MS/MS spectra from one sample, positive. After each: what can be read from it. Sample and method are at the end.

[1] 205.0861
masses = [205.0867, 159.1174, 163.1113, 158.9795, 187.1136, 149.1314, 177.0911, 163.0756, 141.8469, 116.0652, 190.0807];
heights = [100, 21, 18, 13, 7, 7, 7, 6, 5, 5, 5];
Ion formula probably C12H13O3+. This scan alone may not settle the call. RT 10.8 min.

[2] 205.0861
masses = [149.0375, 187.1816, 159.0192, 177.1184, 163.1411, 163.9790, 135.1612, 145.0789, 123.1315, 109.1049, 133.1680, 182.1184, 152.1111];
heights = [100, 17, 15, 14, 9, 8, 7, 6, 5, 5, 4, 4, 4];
Ion formula C12H13O3+; adduct and structure open. This scan alone may not settle the call. RT 10.8 min.

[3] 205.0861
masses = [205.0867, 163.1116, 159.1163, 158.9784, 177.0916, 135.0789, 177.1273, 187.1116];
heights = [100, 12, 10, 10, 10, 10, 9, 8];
Ion formula probably C12H13O3+. This scan alone may not settle the call. RT 10.9 min.

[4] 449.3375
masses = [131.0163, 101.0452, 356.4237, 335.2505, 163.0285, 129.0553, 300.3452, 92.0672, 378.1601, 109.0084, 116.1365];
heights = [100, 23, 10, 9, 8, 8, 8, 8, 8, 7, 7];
Ion formula probably C26H45N2O4+. This scan alone may not settle the call. Much of the strong signal is not assigned to this ion. RT 11.1 min.

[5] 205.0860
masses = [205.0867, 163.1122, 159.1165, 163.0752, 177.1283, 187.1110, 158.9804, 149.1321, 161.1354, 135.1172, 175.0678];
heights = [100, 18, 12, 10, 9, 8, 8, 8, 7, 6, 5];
Ion formula probably C12H13O3+. This scan alone may not settle the call. RT 11.2 min.

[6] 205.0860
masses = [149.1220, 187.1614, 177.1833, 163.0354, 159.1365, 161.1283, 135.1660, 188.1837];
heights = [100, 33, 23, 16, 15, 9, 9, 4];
Ion formula probably C12H13O3+. This scan alone may not settle the call. Much of the strong signal is not assigned to this ion. RT 11.2 min.

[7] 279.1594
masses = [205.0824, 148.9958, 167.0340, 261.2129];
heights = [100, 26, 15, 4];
Ion formula C16H23O4+; adduct and structure open. This scan alone may not settle the call. Much of the strong signal is not assigned to this ion. RT 11.3 min.

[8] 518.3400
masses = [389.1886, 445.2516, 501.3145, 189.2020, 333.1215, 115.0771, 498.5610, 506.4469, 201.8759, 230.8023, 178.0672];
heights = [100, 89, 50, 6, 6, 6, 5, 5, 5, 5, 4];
ion = ["C22H30O4P+", "C26H38O4P+", "C30H46O4P+", "", "", "", "", "", "", "", ""]
Ion formula probably C30H49NO4P+. This ion alone may not settle the call. Estimated probability 0.73. RT 11.3 min.

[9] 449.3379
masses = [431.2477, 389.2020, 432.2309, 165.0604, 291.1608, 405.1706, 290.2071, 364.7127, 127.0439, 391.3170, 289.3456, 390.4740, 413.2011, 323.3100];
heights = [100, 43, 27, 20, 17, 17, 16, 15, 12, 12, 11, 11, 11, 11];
Ion formula probably C26H45N2O4+. This scan alone may not settle the call. Much of the strong signal is not assigned to this ion. RT 11.4 min.

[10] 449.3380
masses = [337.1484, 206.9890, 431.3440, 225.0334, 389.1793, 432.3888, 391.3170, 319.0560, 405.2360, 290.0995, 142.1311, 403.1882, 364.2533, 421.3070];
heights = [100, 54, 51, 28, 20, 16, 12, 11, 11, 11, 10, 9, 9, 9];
Ion formula probably C26H45N2O4+. This scan alone may not settle the call. Much of the strong signal is not assigned to this ion. RT 11.5 min.

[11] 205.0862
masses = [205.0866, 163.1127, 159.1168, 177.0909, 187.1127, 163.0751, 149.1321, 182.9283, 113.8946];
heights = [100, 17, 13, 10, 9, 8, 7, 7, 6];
Ion formula probably C12H13O3+. This scan alone may not settle the call. RT 11.5 min.

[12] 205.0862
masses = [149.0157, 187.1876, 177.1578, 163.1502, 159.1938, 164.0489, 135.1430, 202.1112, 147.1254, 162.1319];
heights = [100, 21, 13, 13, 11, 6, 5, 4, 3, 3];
Ion formula probably C12H13O3+. This scan alone may not settle the call. Much of the strong signal is not assigned to this ion. RT 11.6 min.

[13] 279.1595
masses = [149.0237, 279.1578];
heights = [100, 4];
ion = ["C8H5O3+", "C16H23O4+ (precursor)"]
Ion C16H23O4+, likely [M+H]+ of C16H22O4; structure open. Class: Benzene and substituted derivatives. Estimated probability 0.81. RT 11.6 min.
Ranked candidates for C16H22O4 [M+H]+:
  Diisobutyl phthalate, CC(C)COC(=O)c1ccccc1C(=O)OCC(C)C (30%)
  Octyl hydrogen phthalate, CCCCCCCCOC(=O)c1ccccc1C(=O)O (5%)
  Dibutyl phthalate, CCCCOC(=O)c1ccccc1C(=O)OCCCC (5%)
  something else (60%)

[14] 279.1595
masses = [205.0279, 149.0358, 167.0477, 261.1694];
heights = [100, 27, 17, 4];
Ion formula C16H23O4+; adduct and structure open. This scan alone may not settle the call. Much of the strong signal is not assigned to this ion. RT 11.6 min.

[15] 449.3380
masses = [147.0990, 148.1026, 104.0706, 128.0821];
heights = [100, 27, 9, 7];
Ion formula probably C26H45N2O4+. This scan alone may not settle the call. Much of the strong signal is not assigned to this ion. RT 11.7 min.

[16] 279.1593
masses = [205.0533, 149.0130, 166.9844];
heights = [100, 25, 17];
Ion formula C16H23O4+; adduct and structure open. This scan alone may not settle the call. Much of the strong signal is not assigned to this ion. RT 11.7 min.

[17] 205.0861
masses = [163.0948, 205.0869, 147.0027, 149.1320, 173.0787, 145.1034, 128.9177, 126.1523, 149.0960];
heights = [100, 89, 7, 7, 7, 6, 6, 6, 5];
Ion formula probably C12H13O3+. This scan alone may not settle the call. RT 11.7 min.

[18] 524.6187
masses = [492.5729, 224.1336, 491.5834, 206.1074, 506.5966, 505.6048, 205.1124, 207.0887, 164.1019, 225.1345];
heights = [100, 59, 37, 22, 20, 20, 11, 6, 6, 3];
Reads as inorganic or metal-containing ion. This scan alone may not settle the call. Estimated probability 0.77. RT 11.8 min.

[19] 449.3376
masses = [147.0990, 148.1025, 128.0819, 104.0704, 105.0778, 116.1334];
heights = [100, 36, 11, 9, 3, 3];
Ion formula probably C26H45N2O4+. This scan alone may not settle the call. Much of the strong signal is not assigned to this ion. RT 11.8 min.

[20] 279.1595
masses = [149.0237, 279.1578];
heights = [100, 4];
ion = ["C8H5O3+", "C16H23O4+ (precursor)"]
Ion C16H23O4+, likely [M+H]+ of C16H22O4; structure open. Estimated probability 0.80. RT 11.9 min.
Ranked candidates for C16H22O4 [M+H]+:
  Octyl hydrogen phthalate, CCCCCCCCOC(=O)c1ccccc1C(=O)O (28%)
  Diisobutyl phthalate, CC(C)COC(=O)c1ccccc1C(=O)OCC(C)C (5%)
  Dibutyl phthalate, CCCCOC(=O)c1ccccc1C(=O)OCCCC (5%)
  something else (62%)

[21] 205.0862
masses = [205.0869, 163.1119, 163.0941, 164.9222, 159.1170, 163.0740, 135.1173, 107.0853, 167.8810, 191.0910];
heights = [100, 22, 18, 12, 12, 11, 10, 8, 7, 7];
Ion formula C12H13O3+; adduct and structure open. This scan alone may not settle the call. RT 11.9 min.

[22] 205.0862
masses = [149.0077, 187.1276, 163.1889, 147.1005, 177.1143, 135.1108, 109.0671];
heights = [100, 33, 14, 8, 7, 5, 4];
Ion formula C12H13O3+; adduct and structure open. This scan alone may not settle the call. Much of the strong signal is not assigned to this ion. RT 11.9 min.

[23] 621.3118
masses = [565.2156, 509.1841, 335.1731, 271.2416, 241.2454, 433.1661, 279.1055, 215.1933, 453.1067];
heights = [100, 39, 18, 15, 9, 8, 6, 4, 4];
Ion formula C33H51O7P2+; adduct and structure open. This scan alone may not settle the call. RT 12.0 min.

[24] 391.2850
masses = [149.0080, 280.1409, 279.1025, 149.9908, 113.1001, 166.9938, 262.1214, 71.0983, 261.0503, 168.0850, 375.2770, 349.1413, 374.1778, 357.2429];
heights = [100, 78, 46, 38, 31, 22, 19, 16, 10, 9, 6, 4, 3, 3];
Ion formula probably C24H39O4+. This scan alone may not settle the call. Much of the strong signal is not assigned to this ion. RT 12.0 min.

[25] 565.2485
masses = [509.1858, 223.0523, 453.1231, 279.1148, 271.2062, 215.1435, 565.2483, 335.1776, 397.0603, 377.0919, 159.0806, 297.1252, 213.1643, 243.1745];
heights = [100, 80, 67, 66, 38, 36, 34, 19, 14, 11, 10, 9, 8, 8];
ion = ["C25H35O7P2+", "", "C21H27O7P2+", "", "C19H27O+", "C15H19O+", "C29H43O7P2+ (precursor)", "", "C17H19O7P2+", "C15H23O7P2+", "C11H11O+", "", "C16H21+", "C17H23O+"]
Ion formula probably C29H43O7P2+. Estimated probability 0.58. RT 12.0 min.

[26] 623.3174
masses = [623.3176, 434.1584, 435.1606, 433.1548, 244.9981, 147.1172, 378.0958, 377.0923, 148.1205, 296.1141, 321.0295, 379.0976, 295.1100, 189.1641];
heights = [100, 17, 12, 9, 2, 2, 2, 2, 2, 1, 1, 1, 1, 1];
Ion C33H51O7P2+, likely [M+H]+ of C33H50O7P2; structure open. The selected precursor is its M+2 isotope peak. Estimated probability 0.84. RT 12.0 min.

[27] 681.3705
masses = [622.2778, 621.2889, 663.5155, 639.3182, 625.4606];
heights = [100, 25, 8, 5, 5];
No confident formula. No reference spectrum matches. RT 12.1 min.

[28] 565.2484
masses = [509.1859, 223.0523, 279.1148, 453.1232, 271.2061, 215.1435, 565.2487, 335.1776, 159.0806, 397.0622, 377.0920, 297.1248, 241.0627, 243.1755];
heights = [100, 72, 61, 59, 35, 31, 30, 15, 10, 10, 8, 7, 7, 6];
ion = ["C25H35O7P2+", "", "", "C21H27O7P2+", "C19H27O+", "C15H19O+", "C29H43O7P2+ (precursor)", "", "C11H11O+", "C17H19O7P2+", "C15H23O7P2+", "", "", "C17H23O+"]
Ion formula probably C29H43O7P2+. Estimated probability 0.58. RT 12.2 min.

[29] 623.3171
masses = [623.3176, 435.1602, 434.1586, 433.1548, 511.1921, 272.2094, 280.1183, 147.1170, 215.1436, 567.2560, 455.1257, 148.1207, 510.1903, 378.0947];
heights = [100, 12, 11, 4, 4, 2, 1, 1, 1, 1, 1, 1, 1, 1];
Ion formula probably C33H51O7P2+. The selected precursor is its M+2 isotope peak. RT 12.2 min.

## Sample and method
Sample origin: Homo sapiens
Acquired on: LTQ Velos ETD
Method: lipidomics LC-MS/MS positive mode
Clinical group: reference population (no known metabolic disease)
Material: cerebrospinal fluid
Title: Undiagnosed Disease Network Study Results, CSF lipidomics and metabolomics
